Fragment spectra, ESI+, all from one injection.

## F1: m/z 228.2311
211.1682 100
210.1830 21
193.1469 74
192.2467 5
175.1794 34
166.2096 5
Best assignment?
Ion formula probably C14H30NO+. A better scan would help confirm this. Much of the strong signal is not assigned to this ion. tR 18.1 min.

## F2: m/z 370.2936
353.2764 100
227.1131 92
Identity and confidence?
The ion is C21H40NO4+. A better scan would help confirm this. Much of the strong signal is not assigned to this ion. tR 17.9 min.

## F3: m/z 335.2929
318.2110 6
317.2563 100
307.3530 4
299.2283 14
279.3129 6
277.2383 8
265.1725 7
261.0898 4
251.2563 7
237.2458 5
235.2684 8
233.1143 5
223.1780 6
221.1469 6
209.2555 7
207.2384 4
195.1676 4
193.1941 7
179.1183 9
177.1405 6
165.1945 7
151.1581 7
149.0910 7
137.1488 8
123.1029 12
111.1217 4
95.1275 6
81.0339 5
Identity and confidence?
The ion is C22H39O2+. A better scan would help confirm this. Much of the strong signal is not assigned to this ion. tR 17.6 min.

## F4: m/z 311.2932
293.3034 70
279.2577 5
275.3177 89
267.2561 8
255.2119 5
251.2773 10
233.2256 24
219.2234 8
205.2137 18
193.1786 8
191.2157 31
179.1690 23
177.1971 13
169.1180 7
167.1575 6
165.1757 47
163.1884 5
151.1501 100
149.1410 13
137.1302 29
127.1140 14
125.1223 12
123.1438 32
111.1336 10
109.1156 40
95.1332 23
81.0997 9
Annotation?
Ion formula probably C20H39O2+. Much of the strong signal is not assigned to this ion. tR 18.3 min.

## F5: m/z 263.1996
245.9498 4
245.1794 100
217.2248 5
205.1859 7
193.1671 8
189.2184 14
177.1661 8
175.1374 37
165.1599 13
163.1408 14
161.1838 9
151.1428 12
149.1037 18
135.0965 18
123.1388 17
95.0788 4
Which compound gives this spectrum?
The ion is C17H27O2+. A better scan would help confirm this. Much of the strong signal is not assigned to this ion. tR 18.2 min.

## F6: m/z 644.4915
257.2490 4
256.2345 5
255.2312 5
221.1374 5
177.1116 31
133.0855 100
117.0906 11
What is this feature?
Tentatively CCCCCCCCCCCCOCCOCCOCCOCCOCCOCCOCCOCCOCCOCCO or a related isomer (C32H66O11, [M+NH4]+). Likely class: Organooxygen compounds. Estimated probability 0.69. tR 17.9 min.
Fragment ions: 255.2312 C16H31O2+; 221.1374 C10H21O5+; 177.1116 C8H17O4+; 133.0855 C6H13O3+; 117.0906 C6H13O2+
Possible structures for C32H66O11 [M+NH4]+ (probability): CCCCCCCCCCCCOCCOCCOCCOCCOCCOCCOCCOCCOCCOCCO 69%; none of these 31%

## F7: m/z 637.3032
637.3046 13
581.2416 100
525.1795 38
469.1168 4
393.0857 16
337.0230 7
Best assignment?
Losses from the precursor: C4H8 to 581.2416. Tentative formulas, best first: C27H50NaO15+ 0.45. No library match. tR 18.5 min.

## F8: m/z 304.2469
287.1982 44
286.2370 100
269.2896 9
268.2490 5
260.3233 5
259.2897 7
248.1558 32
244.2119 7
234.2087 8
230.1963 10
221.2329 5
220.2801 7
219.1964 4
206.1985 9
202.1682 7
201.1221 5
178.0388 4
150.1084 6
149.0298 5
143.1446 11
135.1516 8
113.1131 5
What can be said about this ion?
Ion formula probably C16H34NO4+. Estimated probability 0.81. tR 18.0 min.
Fragment ions: 286.2370 C16H32NO3+ (H2O lost)

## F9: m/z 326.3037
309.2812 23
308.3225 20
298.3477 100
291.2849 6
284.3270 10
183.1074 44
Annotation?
Ion formula probably C20H40NO2+. Much of the strong signal is not assigned to this ion. tR 18.4 min.

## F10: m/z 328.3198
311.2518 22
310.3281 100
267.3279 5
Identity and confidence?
The ion is C20H42NO2+. A better scan would help confirm this. Much of the strong signal is not assigned to this ion. tR 17.8 min.

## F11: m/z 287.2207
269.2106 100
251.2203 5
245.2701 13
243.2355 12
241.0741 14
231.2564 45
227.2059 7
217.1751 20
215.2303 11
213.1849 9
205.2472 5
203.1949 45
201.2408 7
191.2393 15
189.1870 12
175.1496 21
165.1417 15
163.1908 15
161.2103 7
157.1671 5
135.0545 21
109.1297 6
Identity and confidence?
The ion is C16H31O4+. Much of the strong signal is not assigned to this ion. tR 18.0 min.

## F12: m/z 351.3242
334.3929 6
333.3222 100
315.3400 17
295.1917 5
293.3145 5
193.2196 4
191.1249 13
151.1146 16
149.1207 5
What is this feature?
Ion formula probably C23H43O2+. A better scan would help confirm this. Much of the strong signal is not assigned to this ion. tR 17.8 min.

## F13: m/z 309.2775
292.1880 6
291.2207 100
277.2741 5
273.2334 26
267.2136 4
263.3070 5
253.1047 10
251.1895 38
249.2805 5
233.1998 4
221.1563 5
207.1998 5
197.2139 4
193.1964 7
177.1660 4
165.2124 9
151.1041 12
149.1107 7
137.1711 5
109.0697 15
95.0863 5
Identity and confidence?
The ion is C20H37O2+. A better scan would help confirm this. Much of the strong signal is not assigned to this ion. tR 17.7 min.

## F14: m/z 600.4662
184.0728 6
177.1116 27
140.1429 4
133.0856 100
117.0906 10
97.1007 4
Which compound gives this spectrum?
[M+NH4]+ of C30H62O10; probably Polidocanol, CCCCCCCCCCCCOCCOCCOCCOCCOCCOCCOCCOCCOCCO or a near isomer. Likely class: Organooxygen compounds. Estimated probability 0.90. tR 18.1 min.
Fragment ions: 177.1116 C8H17O4+; 133.0856 C6H13O3+; 117.0906 C6H13O2+; 97.1007 C7H13+
Possible structures for C30H62O10 [M+NH4]+ (probability): Polidocanol, CCCCCCCCCCCCOCCOCCOCCOCCOCCOCCOCCOCCOCCO 90%; none of these 10%

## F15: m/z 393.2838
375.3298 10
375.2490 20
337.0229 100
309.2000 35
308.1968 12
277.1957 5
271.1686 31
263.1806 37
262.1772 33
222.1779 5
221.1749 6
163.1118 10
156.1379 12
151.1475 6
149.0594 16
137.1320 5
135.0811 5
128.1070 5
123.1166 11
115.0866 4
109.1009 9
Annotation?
Small ions: 163.1118 C11H15O+, 151.1475 C11H19+, 137.1320 C10H17+, 123.1166 C9H15+, 109.1009 C8H13+. No formula scored well. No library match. tR 17.9 min.

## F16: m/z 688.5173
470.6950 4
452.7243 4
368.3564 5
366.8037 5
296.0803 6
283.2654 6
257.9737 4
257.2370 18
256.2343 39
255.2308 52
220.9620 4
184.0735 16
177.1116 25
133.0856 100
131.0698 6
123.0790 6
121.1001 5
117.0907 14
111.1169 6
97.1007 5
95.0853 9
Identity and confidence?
Tentatively CCCCCCCCCOCCOCCOCCOCCOCCOCCOCCOCCOCCOCCOCCOCCC or a related isomer (C34H70O12, [M+NH4]+). Estimated probability 0.50. tR 17.7 min.
Fragment ions: 255.2308 C16H31O2+; 184.0735 C9H12O4+•; 177.1116 C8H17O4+; 133.0856 C6H13O3+; 131.0698 C6H11O3+; 121.1001 C9H13+; 117.0907 C6H13O2+; 111.1169 C8H15+; 97.1007 C7H13+; 95.0853 C7H11+
Possible structures for C34H70O12 [M+NH4]+ (probability): CCCCCCCCCCCCOCCOCCOCCOCCOCCOCCOCCOCCOCCOCCOCCO 16%; CCCCCCCCCOCCOCCOCCOCCOCCOCCOCCOCCOCCOCCOCCOCCC 13%; CCCCCCCOCCOCCOCCOCCOCCOCCOCCOCCOCCOCCOCCOCCCCC 8%; CCCCCCCCOCCOCCOCCOCCOCCOCCOCCOCCOCCOCCOCCOCCCC 6%; CCCCCCOCCOCCOCCOCCOCCOCCOCCOCCOCCOCCOCCOCCCCCC 6%; none of these 51%

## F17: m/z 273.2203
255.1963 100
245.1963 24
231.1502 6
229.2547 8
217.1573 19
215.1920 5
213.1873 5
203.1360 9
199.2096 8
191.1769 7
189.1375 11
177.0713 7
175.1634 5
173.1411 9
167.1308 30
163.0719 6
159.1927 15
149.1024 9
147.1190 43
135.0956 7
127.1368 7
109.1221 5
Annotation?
The ion is C19H29O+. A better scan would help confirm this. Much of the strong signal is not assigned to this ion. tR 17.9 min.

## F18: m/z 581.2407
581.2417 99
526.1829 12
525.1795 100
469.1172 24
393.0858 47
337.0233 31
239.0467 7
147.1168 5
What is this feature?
Losses from the precursor: C4H8 to 525.1795. Small ions: 147.1168 C11H15+. No formula scored well. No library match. tR 18.1 min.

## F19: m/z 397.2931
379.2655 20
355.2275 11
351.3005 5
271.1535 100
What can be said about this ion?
Ion formula probably C23H41O5+. This ion alone may not settle the call. Estimated probability 0.63. tR 17.7 min.
Fragment ions: 271.1535 C14H23O5+

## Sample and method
Source: Homo sapiens
Instrument: LTQ Orbitrap Velos
Sample metadata: treatment: mock infection; time: 0 h; material: primary human microvascular endothelial cells; extract: MPLEx chloroform phase (lipids); method: lipidomics, positive mode, HSS T3 column, LTQ Orbitrap Velos
Study: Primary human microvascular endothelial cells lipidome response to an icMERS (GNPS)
Tags: omics, lipidomics, MERS-CoV
